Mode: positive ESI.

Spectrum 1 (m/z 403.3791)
85.1018 30 C6H13+
89.0596 100
90.0781 7
91.0792 6
93.0718 6
113.1323 12 C8H17+
127.1079 6
127.1468 6
133.0887 24
134.0978 9
151.0970 70 C6H15O4+
152.1001 9
257.2034 7
283.2632 7
What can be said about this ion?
Ion C24H51O4+, likely [M+H]+ of C24H50O4; structure open. A better scan would help confirm this. Estimated probability 0.85. Retention time: 7.4 min.
Possible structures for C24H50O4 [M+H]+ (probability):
2-[2-(2-octadecoxyethoxy)ethoxy]ethanol, CCCCCCCCCCCCCCCCCCOCCOCCOCCO (0.31)
something else (0.69)

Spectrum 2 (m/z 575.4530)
171.1396 5 C10H19O2+
199.1704 100 C12H23O2+
200.1748 9
227.2023 97 C14H27O2+
228.2053 11
255.2335 9 C16H31O2+
Which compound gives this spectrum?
Likely CCCCCCCCCCCC(=O)OCCOCCOCCOCCOCCOC(=O)CCCCCCCCC or a close isomer (C32H62O8, [M+H]+). Likely class: Glycerolipids. Estimated probability 0.71. Retention time: 7.4 min.
Possible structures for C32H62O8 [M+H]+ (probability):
CCCCCCCCCCCC(=O)OCCOCCOCCOCCOCCOC(=O)CCCCCCCCC (0.71)
something else (0.29)

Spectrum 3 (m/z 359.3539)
86.1047 19
89.0601 80
107.0704 100 C4H11O3+
141.1663 12
156.1888 5
177.1707 9
181.0991 12
206.1121 8
229.2007 13
269.3070 5
297.3187 9 C20H41O+
339.2740 6
357.2733 9
357.3195 19
Best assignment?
Best ion formula, uncertain: C22H47O3+. A better scan would help confirm this. Estimated probability 0.75. Retention time: 7.6 min.
Possible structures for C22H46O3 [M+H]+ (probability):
2-(2-octadecoxyethoxy)ethanol, CCCCCCCCCCCCCCCCCCOCCOCCO (0.09)
2-methoxy-3-octadecoxypropan-1-ol, CCCCCCCCCCCCCCCCCCOCC(CO)OC (0.08)
2-[2-(16-methylheptadecoxy)ethoxy]ethanol, CC(C)CCCCCCCCCCCCCCCOCCOCCO (0.05)
1-methoxy-3-octadecoxypropan-2-ol, CCCCCCCCCCCCCCCCCCOCC(O)COC (0.05)
something else (0.73)

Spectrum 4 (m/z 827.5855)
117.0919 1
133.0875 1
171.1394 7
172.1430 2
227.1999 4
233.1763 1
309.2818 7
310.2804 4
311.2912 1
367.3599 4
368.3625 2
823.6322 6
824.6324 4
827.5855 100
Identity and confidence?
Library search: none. Formula: undetermined. Low-mass fragments fit 133.0875 C6H13O3+. Retention time: 7.6 min.

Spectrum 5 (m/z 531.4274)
171.1395 7 C10H19O2+
199.1709 100 C12H23O2+
200.1746 11
227.2024 96 C14H27O2+
228.2045 13
255.2346 9 C16H31O2+
What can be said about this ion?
Best ion formula, uncertain: C30H59O7+. Estimated probability 0.59. Retention time: 7.6 min.
Possible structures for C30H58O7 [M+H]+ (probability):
CCCCCCCCCCCC(=O)OCCOCCOCCOCCOC(=O)CCCCCCCCC (0.48)
something else (0.52)

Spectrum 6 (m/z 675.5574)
121.1026 6 C9H13+
135.1186 7 C10H15+
147.1173 9 C11H15+
161.1323 6
227.2006 6 C14H27O2+
247.1709 7 C16H23O2+
265.2569 8
283.2633 20 C18H35O2+
284.2718 6
311.2759 7 C23H35+
339.2674 7
357.2801 100 C24H37O2+
358.2837 30
375.2941 6 C24H39O3+
What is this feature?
Ion C42H75O6+, likely [M+H]+ of C42H74O6; structure open. Likely class: Steroids and steroid derivatives. Estimated probability 0.86. Retention time: 7.7 min.
Possible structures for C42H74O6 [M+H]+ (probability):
CCCCCCC(O)CCCCCCCCCCC(=O)OC1CCC2(C)C(CCC3C2CC(O)C2(C)C(C(C)CCC(=O)O)CCC32)C1 (in silico) (0.08)
CCCCCCC(O)CCCCCCCCCCC(=O)OC1CCC2(C)C(C1)CC(O)C1C2CCC2(C)C(C(C)CCC(=O)O)CCC12 (in silico) (0.06)
something else (0.86)

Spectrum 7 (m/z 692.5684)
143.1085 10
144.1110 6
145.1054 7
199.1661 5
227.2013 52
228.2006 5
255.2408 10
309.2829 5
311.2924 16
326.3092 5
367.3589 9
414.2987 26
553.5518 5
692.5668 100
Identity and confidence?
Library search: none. Formula: undetermined. Low-mass fragments fit 143.1085 C8H15O2+. Retention time: 7.8 min.

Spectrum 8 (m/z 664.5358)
171.1394 9 C10H19O2+
199.1706 14 C12H23O2+
227.2022 100 C14H27O2+
228.2051 13
255.2330 12 C16H31O2+
283.2654 8 C18H35O2+
664.5384 22 precursor
Which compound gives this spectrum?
Tentatively CCCCCCCCCCCCCCCC(=O)OCCOCCOCCOCCOCCOCCOC(=O)CCCCCCC or a related isomer (C36H70O9, [M+NH4]+). Estimated probability 0.52. Retention time: 7.8 min.
Possible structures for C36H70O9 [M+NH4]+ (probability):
CCCCCCCCCCCCCCCC(=O)OCCOCCOCCOCCOCCOCCOC(=O)CCCCCCC (0.29)
CCCCCCCCCCCC(=O)OCCOCCOCCOCCOCCOCCOC(=O)CCCCCCCCCCC (0.28)
CCCCCCCCCCCCCC(=O)OCCOCCOCCOCCOCCOCCOC(=O)CCCCCCCCC (in silico) (0.04)
something else (0.39)

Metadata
Organism: Homo sapiens
Acquired on: maXis
Material: feces (swab extract)
Extract: 90% ethanol
Project: AMG 500 09202016
